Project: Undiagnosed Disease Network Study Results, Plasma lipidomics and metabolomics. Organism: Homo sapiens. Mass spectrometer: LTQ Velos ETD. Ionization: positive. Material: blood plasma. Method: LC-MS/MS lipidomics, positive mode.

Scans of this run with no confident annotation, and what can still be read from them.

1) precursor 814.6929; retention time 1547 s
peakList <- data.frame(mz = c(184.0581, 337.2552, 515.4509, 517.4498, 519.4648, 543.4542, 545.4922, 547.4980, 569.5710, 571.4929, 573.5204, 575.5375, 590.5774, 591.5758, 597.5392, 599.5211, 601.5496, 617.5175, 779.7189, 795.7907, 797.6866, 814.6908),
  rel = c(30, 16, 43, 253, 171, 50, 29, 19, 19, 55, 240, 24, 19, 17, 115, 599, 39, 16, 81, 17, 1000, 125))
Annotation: Best ion formula, uncertain: C51H92NO6+.
Assigned peaks: m/z 814.6908 C51H92NO6+ (precursor); m/z 797.6866 C51H91NO5+•; m/z 571.4929 C34H67O6+; m/z 519.4648 C33H61NO3+•; m/z 517.4498 C33H59NO3+•

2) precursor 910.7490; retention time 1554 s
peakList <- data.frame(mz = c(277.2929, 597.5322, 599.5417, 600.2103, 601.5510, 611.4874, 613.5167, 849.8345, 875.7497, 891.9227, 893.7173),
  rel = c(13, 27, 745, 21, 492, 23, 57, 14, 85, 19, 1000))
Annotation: Best ion formula, uncertain: C57H100NO7+. A better scan would help confirm this.

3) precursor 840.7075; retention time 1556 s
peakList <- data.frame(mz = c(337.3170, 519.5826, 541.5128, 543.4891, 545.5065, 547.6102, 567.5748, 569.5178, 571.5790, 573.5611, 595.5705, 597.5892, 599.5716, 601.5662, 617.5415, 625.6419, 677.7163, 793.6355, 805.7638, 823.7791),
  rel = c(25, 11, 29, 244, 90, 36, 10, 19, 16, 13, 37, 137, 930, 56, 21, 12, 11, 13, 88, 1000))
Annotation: The ion is C53H94NO6+. A better scan would help confirm this.
